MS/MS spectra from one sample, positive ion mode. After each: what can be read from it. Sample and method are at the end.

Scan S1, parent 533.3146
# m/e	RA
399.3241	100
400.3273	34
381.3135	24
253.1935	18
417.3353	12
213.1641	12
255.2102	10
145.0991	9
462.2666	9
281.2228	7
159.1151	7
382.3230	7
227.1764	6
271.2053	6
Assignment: Composition C27H49O8S+; not identified further. This scan alone may not settle the call. Much of the strong signal is not assigned to this ion. It comes off at 285 s.

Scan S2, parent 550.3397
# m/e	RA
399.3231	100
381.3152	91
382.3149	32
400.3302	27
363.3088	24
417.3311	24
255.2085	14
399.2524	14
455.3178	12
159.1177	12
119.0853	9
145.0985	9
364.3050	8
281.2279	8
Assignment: Composition C27H52NO8S+; not identified further. It comes off at 289 s.

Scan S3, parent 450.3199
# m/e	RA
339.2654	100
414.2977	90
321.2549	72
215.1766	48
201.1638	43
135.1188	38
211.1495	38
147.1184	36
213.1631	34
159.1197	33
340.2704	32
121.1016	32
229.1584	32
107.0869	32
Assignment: [M+H]+ of C26H43NO5, probably Glycoursodeoxycholic acid, CC(CCC(=O)NCC(=O)O)C1CCC2C3C(O)CC4CC(O)CCC4(C)C3CCC12C. It comes off at 306 s.

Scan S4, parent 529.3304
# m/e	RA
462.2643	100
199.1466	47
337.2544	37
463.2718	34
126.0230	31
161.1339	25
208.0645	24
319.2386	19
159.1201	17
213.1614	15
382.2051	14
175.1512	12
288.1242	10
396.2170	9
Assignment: No formula scored well. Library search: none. It comes off at 308 s.

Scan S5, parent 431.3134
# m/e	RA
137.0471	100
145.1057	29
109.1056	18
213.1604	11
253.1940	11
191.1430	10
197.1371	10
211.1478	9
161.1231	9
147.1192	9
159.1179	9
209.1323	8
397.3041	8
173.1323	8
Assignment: Ion formula probably C27H43O4+. Much of the strong signal is not assigned to this ion. It comes off at 309 s.

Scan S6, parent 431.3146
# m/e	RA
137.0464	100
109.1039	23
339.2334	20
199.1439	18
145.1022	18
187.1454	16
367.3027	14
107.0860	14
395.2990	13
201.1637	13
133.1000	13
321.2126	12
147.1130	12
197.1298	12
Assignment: Ion formula probably C27H43O4+. Much of the strong signal is not assigned to this ion. It comes off at 311 s.

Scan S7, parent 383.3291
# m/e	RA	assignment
365.3175	100	C27H41+
281.2259	51	C21H29+
199.1483	47	C15H19+
213.1651	45	C16H21+
227.1807	42	C17H23+
159.1175	41	C12H15+
255.2076	40
253.1944	36	C19H25+
201.1646	35	C15H21+
239.1819	34
254.2004	31
282.2303	31
147.1186	30
215.1765	27
Assignment: Ion C27H43O+, likely [M+H-2H2O]+ of C27H46O3; structure open. It comes off at 316 s.
Ranked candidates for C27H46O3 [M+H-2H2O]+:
CC(C)=CCCC(C)C1CCC2C3C(O)CC4CC(O)CCC4(C)C3CC(O)C12C: 11%
something else: 89%

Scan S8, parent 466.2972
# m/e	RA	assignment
397.3095	100
126.0224	38	C2H8NO3S+
201.1666	36	C12H25S+
147.1173	30	C11H15+
184.0753	29	C12H10NO+
398.3076	24
415.3155	23
295.2400	23	C22H31+
213.1639	23	C16H21+
341.2805	23
135.1157	22	C10H15+
379.2997	21
281.2265	20	C21H29+
159.1163	20	C12H15+
Assignment: Composition C26H44NO4S+; not identified further. Likely class: Steroids and steroid derivatives. This scan alone may not settle the call. It comes off at 318 s.

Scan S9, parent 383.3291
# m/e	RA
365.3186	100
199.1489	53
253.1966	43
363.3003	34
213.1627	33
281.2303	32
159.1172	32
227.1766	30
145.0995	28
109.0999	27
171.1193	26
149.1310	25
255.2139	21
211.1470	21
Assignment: Composition C27H43O+; not identified further. Much of the strong signal is not assigned to this ion. It comes off at 319 s.

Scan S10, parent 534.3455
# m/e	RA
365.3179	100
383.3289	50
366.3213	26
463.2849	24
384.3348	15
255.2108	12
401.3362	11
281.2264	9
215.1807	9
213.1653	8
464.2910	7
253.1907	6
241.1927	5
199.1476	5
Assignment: Ion formula probably C27H52NO7S+. It comes off at 320 s.

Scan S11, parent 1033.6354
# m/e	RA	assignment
383.3287	100	C27H43O+
481.2965	90
463.2863	69
365.3189	53	C27H41+
401.3410	39	C27H45O2+
384.3324	29
482.2992	27
464.2893	20
366.3226	16
402.3445	10
462.2678	8
483.3002	7
465.2899	6
419.3487	4
Assignment: Ion formula probably C54H97O14S2+. It comes off at 321 s.

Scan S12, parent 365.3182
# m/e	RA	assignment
365.3183	100	C27H41+ precursor
281.2242	66	C21H29+
199.1476	58	C15H19+
173.1321	56	C13H17+
159.1168	54	C12H15+
145.0997	46
255.2103	45	C19H27+
107.0862	45	C8H11+
213.1686	42
147.1170	40	C11H15+
133.1025	39	C10H13+
109.1036	38
105.0720	35
161.1325	34	C12H17+
Assignment: Ion formula probably C27H41+. It comes off at 322 s.

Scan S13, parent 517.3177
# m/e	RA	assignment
463.2846	100	C27H43O4S+
365.3200	66
383.3273	40
464.2889	37
337.2517	32	C24H33O+
462.2637	32
199.1487	31	C15H19+
227.1782	26	C17H23+
213.1642	24	C16H21+
255.2128	22
227.1444	20	C16H19O+
319.2413	19	C24H31+
145.1029	18
173.1327	16	C13H17+
Assignment: Ion C27H49O7S+, likely [M+H]+ of C27H48O7S; structure open. Likely class: Steroids and steroid derivatives. It comes off at 325 s.
Ranked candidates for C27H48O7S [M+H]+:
CC(CCCC(C)C1CCC2C3C(O)CC4CC(O)CCC4(C)C3CC(O)C12C)COS(=O)(=O)O (in silico): 13%
something else: 87%

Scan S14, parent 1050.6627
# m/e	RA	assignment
436.3766	100	C27H50NO3+
383.3279	91	C27H43O+
481.2934	41
401.3329	40
463.2831	36	C30H39O4+
365.3184	35	C27H41+
441.3313	32
454.3839	32
482.2961	23
534.3475	22
459.3423	21
384.3314	21
437.3750	20	C31H49O+
462.2712	19
Assignment: Ion C54H100NO14S2+, likely [2M+NH4]+ of C27H48O7S; structure open. Likely class: Steroids and steroid derivatives. This ion alone may not settle the call. It comes off at 325 s.

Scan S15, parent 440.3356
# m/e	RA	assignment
369.2771	100	C25H37O2+
370.2806	22
213.1641	19	C16H21+
387.2901	19	C25H39O3+
227.1408	16
227.1796	15	C17H23+
319.2416	13
199.1471	12	C15H19+
161.1322	11	C12H17+
337.2523	11	C24H33O+
268.2973	9
147.1178	9	C11H15+
209.1315	8	C16H17+
211.1488	7	C16H19+
Assignment: [M+NH4]+ of C25H42O5; probably Cholic Acid, Methyl Ester, COC(=O)CCC(C)C1CCC2C3C(O)CC4CC(O)CCC4(C)C3CC(O)C12C or a near isomer. Likely class: Steroids and steroid derivatives. It comes off at 337 s.
Ranked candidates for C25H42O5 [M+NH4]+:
Cholic Acid, Methyl Ester, COC(=O)CCC(C)C1CCC2C3C(O)CC4CC(O)CCC4(C)C3CC(O)C12C: 26%
CC(CC(C)C1CCC2C3C(O)CC4CC(O)CCC4(C)C3CC(O)C12C)C(=O)O: 6%
COC(=O)CCC(C)C1CC(O)C2C3C(O)CC4CC(O)CCC4(C)C3CCC12C: 3%
something else: 65%

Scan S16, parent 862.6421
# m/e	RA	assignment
369.2786	100	C25H37O2+
387.2870	92	C25H39O3+
445.2939	32	C27H41O5+
370.2797	24
388.2883	24
441.2961	13
440.3365	12	C25H46NO5+
405.2987	11	C25H41O4+
459.3017	9	C35H39+
337.2553	6	C24H33O+
442.2973	6
437.2000	5
423.2952	4	C21H43O8+
371.2772	4	C21H39O5+
Assignment: Ion formula probably C50H88NO10+. This ion alone may not settle the call. It comes off at 337 s.

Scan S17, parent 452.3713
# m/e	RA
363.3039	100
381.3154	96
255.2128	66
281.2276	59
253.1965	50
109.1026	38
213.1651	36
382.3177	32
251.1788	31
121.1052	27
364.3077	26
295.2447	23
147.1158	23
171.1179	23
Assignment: Ion formula probably C27H50NO4+. This scan alone may not settle the call. Much of the strong signal is not assigned to this ion. It comes off at 342 s.

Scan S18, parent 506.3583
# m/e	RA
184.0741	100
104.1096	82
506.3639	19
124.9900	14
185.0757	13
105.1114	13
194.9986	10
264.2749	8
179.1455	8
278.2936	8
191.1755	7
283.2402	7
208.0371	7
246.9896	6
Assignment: Composition C26H53NO6P+; not identified further. It comes off at 352 s.

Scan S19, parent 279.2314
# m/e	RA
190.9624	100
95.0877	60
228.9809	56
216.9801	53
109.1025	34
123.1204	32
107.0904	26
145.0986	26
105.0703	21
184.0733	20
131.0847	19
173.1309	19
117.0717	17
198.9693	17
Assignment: Ion formula probably C18H31O2+. This scan alone may not settle the call. Much of the strong signal is not assigned to this ion. It comes off at 360 s.

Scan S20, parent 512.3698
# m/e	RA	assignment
184.0735	100	C5H15NO4P+
104.1073	98	C5H14NO+
258.1095	94	C8H21NO6P+
124.9987	38	C2H6O4P+
480.3465	31	C24H51NO6P+
181.0313	25
240.0926	16
210.0543	15
259.1151	14
337.2398	13
462.2281	10
481.3488	10
319.2364	10
211.1460	9	C9H24O3P+
Assignment: Ion C25H55NO7P+, likely [M+H]+ of C25H54NO7P; structure open. It comes off at 361 s.
Ranked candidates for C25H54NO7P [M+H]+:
1-O-(2-methoxyhexadecyl)-glycerol-3-phosphocholine, CCCCCCCCCCCCCCC(COCC(O)COP(=O)([O-])OCC[N+](C)(C)C)OC: 19%
CCCCCCCCCCCCCCCC(OC)OCC(O)COP(=O)([O-])OCC[N+](C)(C)C (in silico): 11%
CCCCCCCCCCCCCCCCC(O)OCC(O)COP(=O)([O-])OCC[N+](C)(C)C (in silico): 3%
something else: 67%

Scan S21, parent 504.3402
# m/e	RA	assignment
445.2673	100	C21H43NaO6P+
104.1068	36	C5H14NO+
446.2599	21
146.9811	16	C2H5NaO4P+
504.3338	8
445.1834	7
447.2852	5	C21H45NaO6P+
461.2610	5
184.0734	4
401.2418	3
418.9943	3
322.3019	3
Assignment: Tentatively the lipid LPC O-16:0 (C24H52NO6P, [M+Na]+). This scan alone may not settle the call. It comes off at 363 s.

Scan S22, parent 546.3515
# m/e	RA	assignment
487.2775	100	C23H45NaO7P+
146.9831	32
104.1086	32
341.3038	28	C21H41O3+
488.2827	22
342.3120	8
546.3481	7	C26H54NNaO7P+ precursor
184.0780	6
489.2881	5
104.0823	4
487.1599	3
Assignment: Tentatively the lipid LPC 18:0 (C26H54NO7P, [M+Na]+). It comes off at 384 s.

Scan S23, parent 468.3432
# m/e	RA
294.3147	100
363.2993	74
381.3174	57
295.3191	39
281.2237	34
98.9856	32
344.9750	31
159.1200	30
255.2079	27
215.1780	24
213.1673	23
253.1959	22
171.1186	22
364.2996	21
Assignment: Ion formula probably C23H51NO6P+. This scan alone may not settle the call. It comes off at 389 s.

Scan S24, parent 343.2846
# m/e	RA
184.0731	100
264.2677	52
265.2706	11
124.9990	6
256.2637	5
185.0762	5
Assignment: Tentative formulas, best first: C21H35N4+ 0.10. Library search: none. It comes off at 409 s.

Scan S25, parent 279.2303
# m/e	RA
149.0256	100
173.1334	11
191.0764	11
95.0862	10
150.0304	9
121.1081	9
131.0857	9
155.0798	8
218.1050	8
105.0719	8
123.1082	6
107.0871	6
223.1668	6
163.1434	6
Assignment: Composition C18H31O2+; not identified further. This scan alone may not settle the call. Much of the strong signal is not assigned to this ion. It comes off at 411 s.

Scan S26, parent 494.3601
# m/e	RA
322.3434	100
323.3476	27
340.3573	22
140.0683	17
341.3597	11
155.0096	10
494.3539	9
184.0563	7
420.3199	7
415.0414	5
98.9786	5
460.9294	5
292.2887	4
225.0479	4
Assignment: Ion formula probably C25H53NO6P+. This scan alone may not settle the call. It comes off at 429 s.

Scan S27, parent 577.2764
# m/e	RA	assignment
577.2755	100	C32H42NaO8+ precursor
521.2156	21	C28H34NaO8+
203.0697	11
447.1312	11
373.2018	8
355.1860	5	C20H28NaO4+
448.1151	5
374.1879	4
447.0807	3
522.2067	3
575.0942	3
184.0682	2
204.0561	2
356.1893	2
Assignment: Ion C32H42NaO8+, likely [M+Na]+ of C32H42O8; structure open. This scan alone may not settle the call. It comes off at 460 s.

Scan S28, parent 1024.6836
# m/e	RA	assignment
264.2684	100	C18H34N+
520.5084	56
521.5127	30
265.2734	23
502.4982	16	C34H64NO+
282.2780	10	C18H36NO+
252.2742	7
503.4959	6
521.4504	5
522.4973	5
1006.6450	4
504.4955	4
844.6118	4
1007.6822	4
Assignment: Tentatively iGb3Cer d18:1/16:0, CCCCCCCCCCCCCC=CC(O)C(COC1OC(CO)C(OC2OC(CO)C(O)C(OC3OC(CO)C(O)C(O)C3O)C2O)C(O)C1O)NC(=O)CCCCCCCCCCCCCCC or a related isomer (C52H97NO18, [M+H]+). Likely class: Sphingolipids. It comes off at 486 s.
Ranked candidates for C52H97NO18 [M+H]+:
CCCCCCCCCCCCCC=CC(O)C(COC1OC(CO)C(OC2OC(CO)C(OC3OC(CO)C(O)C(O)C3O)C(O)C2O)C(O)C1O)NC(=O)CCCCCCCCCCCCCCC: 20%
iGb3Cer d18:1/16:0, CCCCCCCCCCCCCC=CC(O)C(COC1OC(CO)C(OC2OC(CO)C(O)C(OC3OC(CO)C(O)C(O)C3O)C2O)C(O)C1O)NC(=O)CCCCCCCCCCCCCCC: 10%
CCCCCCCCCCCCCC=CC(O)C(COC1OC(COC2OC(COC3OC(CO)C(O)C(O)C3O)C(O)C(O)C2O)C(O)C(O)C1O)NC(=O)CCCCCCCCCCCCCCC: 6%
something else: 64%

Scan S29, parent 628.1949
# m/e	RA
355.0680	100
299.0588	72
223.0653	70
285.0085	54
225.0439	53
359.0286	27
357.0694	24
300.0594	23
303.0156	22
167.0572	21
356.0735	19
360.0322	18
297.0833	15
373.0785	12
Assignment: Reads as siloxane background ion. It comes off at 487 s.

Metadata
Source given for the study: animalia
MS platform: maXis
Preparation in this study: Bile extracts, positive mode LC-MS/MS on a Bruker maXis instrument.
Method: positive mode LC-MS/MS, maXis
Material: bile
Dataset: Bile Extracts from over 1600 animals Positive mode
